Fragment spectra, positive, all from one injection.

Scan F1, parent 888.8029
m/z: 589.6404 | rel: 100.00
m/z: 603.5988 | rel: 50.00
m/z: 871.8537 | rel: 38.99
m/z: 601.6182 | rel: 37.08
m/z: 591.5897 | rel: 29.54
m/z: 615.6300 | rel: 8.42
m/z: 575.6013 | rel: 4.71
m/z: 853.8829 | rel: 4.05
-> Tentative composition C56H106NO6+. It comes off at 1675 s.

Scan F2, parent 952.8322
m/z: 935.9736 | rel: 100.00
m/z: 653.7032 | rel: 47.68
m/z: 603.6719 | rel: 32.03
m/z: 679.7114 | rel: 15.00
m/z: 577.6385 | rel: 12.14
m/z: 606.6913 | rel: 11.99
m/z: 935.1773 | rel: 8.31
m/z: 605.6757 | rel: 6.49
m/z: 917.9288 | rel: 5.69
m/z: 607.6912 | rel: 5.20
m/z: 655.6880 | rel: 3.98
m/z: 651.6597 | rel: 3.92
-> Tentative composition C61H110NO6+. It comes off at 1677 s.

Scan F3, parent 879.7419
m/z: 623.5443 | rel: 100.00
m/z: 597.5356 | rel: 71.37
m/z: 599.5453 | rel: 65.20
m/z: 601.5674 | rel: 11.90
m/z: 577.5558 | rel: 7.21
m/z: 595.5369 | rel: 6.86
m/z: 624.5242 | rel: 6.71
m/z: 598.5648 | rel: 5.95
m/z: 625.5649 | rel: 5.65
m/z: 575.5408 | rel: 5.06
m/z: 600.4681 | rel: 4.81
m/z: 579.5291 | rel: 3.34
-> Composition C55H100NaO6+; not identified further. This scan alone may not settle the call. It comes off at 1673 s.

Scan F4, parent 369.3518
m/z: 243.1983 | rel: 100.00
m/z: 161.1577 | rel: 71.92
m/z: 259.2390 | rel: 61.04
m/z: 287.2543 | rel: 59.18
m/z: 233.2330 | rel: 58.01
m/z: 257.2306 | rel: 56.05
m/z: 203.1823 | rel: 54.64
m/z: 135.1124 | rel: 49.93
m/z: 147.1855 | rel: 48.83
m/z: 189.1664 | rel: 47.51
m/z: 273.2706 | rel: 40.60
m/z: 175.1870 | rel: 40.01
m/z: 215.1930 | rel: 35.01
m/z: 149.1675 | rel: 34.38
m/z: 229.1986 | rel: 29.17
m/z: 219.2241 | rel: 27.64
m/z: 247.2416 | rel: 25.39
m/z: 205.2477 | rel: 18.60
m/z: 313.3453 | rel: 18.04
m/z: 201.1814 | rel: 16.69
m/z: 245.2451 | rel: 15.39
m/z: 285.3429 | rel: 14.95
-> Tentative composition C27H45+. This scan alone may not settle the call. Much of the strong signal is not assigned to this ion. It comes off at 1683 s.

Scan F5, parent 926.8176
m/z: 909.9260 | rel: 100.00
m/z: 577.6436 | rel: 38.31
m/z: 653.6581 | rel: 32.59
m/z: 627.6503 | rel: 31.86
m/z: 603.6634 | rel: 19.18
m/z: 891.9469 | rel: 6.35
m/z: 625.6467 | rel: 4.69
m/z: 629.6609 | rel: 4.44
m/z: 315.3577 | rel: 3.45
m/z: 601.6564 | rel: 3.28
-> Composition C59H108NO6+; not identified further. This scan alone may not settle the call. It comes off at 1676 s.

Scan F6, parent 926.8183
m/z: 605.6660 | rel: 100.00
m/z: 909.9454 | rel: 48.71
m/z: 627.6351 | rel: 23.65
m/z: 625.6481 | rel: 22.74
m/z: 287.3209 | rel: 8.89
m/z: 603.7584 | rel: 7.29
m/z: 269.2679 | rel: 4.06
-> Composition C59H108NO6+; not identified further. This scan alone may not settle the call. It comes off at 1685 s.

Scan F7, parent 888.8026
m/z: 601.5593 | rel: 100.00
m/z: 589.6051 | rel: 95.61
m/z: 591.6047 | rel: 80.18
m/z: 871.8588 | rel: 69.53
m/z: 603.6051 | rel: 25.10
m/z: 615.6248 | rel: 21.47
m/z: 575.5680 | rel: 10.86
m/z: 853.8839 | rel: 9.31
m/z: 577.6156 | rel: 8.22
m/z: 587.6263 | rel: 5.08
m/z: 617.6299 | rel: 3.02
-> Tentative composition C56H106NO6+. It comes off at 1683 s.

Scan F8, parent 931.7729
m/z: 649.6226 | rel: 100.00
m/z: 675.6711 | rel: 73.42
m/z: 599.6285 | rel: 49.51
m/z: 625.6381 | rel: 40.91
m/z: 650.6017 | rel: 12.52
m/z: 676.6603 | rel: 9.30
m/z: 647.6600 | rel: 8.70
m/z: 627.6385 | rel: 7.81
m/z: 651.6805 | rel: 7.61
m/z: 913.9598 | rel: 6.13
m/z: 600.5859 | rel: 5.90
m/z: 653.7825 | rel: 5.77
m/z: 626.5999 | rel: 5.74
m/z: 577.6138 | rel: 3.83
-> Composition C59H104NaO6+; not identified further. This scan alone may not settle the call. It comes off at 1679 s.

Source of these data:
Source: Homo sapiens
Mass spectrometer: LTQ Velos ETD
Study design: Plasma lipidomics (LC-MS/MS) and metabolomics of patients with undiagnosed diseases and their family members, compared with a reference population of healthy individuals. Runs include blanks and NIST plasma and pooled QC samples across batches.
Material: blood plasma
Method: LC-MS/MS lipidomics, positive mode
Title: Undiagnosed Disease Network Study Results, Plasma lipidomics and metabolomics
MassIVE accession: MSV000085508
